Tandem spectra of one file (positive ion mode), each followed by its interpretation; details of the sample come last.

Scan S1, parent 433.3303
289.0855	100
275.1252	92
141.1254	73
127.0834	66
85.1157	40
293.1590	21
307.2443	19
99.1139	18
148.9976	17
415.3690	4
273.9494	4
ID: Ion formula probably C27H45O4+. A better scan would help confirm this. Some main peaks are unassigned, so the spectrum may be mixed. RT 14.7 min.

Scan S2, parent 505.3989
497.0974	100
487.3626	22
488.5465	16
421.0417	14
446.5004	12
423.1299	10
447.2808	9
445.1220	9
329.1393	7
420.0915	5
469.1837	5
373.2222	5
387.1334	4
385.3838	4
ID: Ion formula probably C30H53N2O4+. A better scan would help confirm this. Some main peaks are unassigned, so the spectrum may be mixed. RT 14.8 min.

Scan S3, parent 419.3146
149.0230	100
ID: Ion formula probably C26H43O4+. Likely class: Benzene and substituted derivatives. Confidence 0.89. RT 14.8 min.
Structure candidates for C26H42O4 [M+H]+, most likely first: 0.10 Diisononyl phthalate, CC(C)CCCCCCOC(=O)c1ccccc1C(=O)OCCCCCCC(C)C | 0.04 Octyl decyl phthalate, CCCCCCCCCCOC(=O)c1ccccc1C(=O)OCCCCCCCC | 0.03 Di(2-nonyl) phthalate, CCCCCCCC(C)OC(=O)c1ccccc1C(=O)OC(C)CCCCCCC | 0.83 not listed

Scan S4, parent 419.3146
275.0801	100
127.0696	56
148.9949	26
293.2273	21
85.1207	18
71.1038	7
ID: Ion formula probably C26H43O4+. A better scan would help confirm this. Some main peaks are unassigned, so the spectrum may be mixed. RT 14.8 min.

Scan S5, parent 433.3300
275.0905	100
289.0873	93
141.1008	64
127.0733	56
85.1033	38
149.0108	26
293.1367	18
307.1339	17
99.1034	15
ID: Ion formula probably C27H45O4+. A better scan would help confirm this. Some main peaks are unassigned, so the spectrum may be mixed. RT 14.9 min.

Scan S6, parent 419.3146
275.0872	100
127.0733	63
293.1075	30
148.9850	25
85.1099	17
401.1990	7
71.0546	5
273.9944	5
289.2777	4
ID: Ion formula probably C26H43O4+. A better scan would help confirm this. Some main peaks are unassigned, so the spectrum may be mixed. RT 15.0 min.

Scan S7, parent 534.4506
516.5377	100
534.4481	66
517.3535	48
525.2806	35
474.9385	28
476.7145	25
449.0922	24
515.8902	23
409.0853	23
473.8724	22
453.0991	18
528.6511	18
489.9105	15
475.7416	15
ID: Ion formula probably C33H60NO4+. A better scan would help confirm this. Some main peaks are unassigned, so the spectrum may be mixed. RT 15.0 min.

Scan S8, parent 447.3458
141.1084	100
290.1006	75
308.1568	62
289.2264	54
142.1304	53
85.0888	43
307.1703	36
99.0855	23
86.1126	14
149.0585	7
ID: Ion formula probably C28H47O4+. A better scan would help confirm this. Some main peaks are unassigned, so the spectrum may be mixed. RT 15.1 min.

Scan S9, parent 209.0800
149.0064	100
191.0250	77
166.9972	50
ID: Reads as siloxane background ion. A better scan would help confirm this. Confidence 0.90. RT 15.1 min.

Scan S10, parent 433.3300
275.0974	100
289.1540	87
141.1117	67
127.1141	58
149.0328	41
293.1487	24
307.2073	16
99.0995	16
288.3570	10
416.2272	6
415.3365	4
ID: Ion formula probably C27H45O4+. A better scan would help confirm this. Some main peaks are unassigned, so the spectrum may be mixed. RT 15.1 min.

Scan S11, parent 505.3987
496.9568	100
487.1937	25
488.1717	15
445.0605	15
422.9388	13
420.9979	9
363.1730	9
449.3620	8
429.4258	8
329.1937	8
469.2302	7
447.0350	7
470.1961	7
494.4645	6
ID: Ion formula probably C30H53N2O4+. A better scan would help confirm this. Some main peaks are unassigned, so the spectrum may be mixed. RT 15.2 min.

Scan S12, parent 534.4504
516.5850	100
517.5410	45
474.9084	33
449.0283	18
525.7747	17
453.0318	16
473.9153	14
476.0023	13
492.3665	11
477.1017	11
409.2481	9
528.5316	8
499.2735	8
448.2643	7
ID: Ion formula probably C33H60NO4+. A better scan would help confirm this. Some main peaks are unassigned, so the spectrum may be mixed. RT 15.4 min.

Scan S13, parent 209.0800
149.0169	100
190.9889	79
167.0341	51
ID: Losses from the precursor: C3H6 to 167.0341. Ion formula probably C11H13O4+. A better scan would help confirm this. Some main peaks are unassigned, so the spectrum may be mixed. RT 15.5 min.

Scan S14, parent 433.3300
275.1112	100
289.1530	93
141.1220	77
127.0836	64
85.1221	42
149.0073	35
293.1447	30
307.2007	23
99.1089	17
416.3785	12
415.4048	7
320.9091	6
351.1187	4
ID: Ion formula probably C27H45O4+. A better scan would help confirm this. Some main peaks are unassigned, so the spectrum may be mixed. RT 15.5 min.

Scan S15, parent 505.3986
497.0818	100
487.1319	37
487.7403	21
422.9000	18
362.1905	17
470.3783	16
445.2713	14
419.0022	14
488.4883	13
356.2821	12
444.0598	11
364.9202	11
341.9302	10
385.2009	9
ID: Ion formula probably C30H53N2O4+. A better scan would help confirm this. Some main peaks are unassigned, so the spectrum may be mixed. RT 15.5 min.

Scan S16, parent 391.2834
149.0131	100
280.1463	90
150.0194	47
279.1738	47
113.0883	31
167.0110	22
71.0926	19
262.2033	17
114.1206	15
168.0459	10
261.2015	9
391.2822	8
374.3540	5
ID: Ion formula probably C24H39O4+. A better scan would help confirm this. Some main peaks are unassigned, so the spectrum may be mixed. RT 15.7 min.

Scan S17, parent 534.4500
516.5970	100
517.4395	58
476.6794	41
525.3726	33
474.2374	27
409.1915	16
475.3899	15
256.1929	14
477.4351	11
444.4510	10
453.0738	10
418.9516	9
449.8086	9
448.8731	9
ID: Ion formula probably C33H60NO4+. A better scan would help confirm this. Some main peaks are unassigned, so the spectrum may be mixed. RT 15.7 min.

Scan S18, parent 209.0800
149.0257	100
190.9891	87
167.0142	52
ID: Ion formula probably C11H13O4+. Some main peaks are unassigned, so the spectrum may be mixed. RT 15.8 min.

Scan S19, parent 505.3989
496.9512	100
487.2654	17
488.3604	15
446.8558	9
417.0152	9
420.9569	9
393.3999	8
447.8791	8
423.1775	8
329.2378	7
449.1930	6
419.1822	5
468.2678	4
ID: Ion formula probably C30H53N2O4+. A better scan would help confirm this. Some main peaks are unassigned, so the spectrum may be mixed. RT 15.9 min.

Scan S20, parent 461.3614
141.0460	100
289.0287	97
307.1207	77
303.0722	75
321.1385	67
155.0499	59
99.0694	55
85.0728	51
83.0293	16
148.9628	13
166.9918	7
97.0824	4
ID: Ion formula probably C29H49O4+. A better scan would help confirm this. Some main peaks are unassigned, so the spectrum may be mixed. RT 15.9 min.

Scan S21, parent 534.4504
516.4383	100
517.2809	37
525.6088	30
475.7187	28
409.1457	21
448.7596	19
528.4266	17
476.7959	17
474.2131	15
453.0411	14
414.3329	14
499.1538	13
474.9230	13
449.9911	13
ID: Losses from the precursor: H2O to 516.4383. Ion formula probably C33H60NO4+. Some main peaks are unassigned, so the spectrum may be mixed. RT 15.9 min.

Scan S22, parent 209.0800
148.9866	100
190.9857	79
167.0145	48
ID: Ion formula probably C11H13O4+. A better scan would help confirm this. Some main peaks are unassigned, so the spectrum may be mixed. RT 16.0 min.

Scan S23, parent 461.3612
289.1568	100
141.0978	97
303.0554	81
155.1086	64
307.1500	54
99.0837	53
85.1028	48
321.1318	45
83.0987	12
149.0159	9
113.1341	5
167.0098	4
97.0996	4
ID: Ion formula probably C29H49O4+. A better scan would help confirm this. Some main peaks are unassigned, so the spectrum may be mixed. RT 16.1 min.

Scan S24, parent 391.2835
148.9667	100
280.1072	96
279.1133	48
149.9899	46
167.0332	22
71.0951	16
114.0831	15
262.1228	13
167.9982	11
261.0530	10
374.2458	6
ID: Ion formula probably C24H39O4+. Some main peaks are unassigned, so the spectrum may be mixed. RT 16.2 min.

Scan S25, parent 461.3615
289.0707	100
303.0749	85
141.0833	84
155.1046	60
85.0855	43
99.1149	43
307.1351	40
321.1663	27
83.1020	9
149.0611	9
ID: Ion formula probably C29H49O4+. A better scan would help confirm this. Some main peaks are unassigned, so the spectrum may be mixed. RT 16.2 min.

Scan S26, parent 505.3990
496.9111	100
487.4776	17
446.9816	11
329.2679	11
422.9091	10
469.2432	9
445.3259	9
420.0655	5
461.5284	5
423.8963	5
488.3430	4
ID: Ion formula probably C30H53N2O4+. A better scan would help confirm this. Some main peaks are unassigned, so the spectrum may be mixed. RT 16.3 min.

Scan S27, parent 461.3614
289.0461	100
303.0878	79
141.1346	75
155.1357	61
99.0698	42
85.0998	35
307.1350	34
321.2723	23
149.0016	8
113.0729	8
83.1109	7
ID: Ion formula probably C29H49O4+. A better scan would help confirm this. Some main peaks are unassigned, so the spectrum may be mixed. RT 16.4 min.

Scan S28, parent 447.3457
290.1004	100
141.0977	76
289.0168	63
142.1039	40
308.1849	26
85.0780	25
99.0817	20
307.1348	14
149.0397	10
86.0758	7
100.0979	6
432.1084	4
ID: Ion formula probably C28H47O4+. A better scan would help confirm this. Some main peaks are unassigned, so the spectrum may be mixed. RT 16.5 min.

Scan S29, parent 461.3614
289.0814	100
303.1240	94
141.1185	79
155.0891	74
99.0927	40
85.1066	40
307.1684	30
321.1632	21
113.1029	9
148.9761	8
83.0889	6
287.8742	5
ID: Ion formula C29H49O4+; adduct and structure open. A better scan would help confirm this. Some main peaks are unassigned, so the spectrum may be mixed. RT 16.6 min.

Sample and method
Mass spectrometer: LTQ Velos ETD
Sample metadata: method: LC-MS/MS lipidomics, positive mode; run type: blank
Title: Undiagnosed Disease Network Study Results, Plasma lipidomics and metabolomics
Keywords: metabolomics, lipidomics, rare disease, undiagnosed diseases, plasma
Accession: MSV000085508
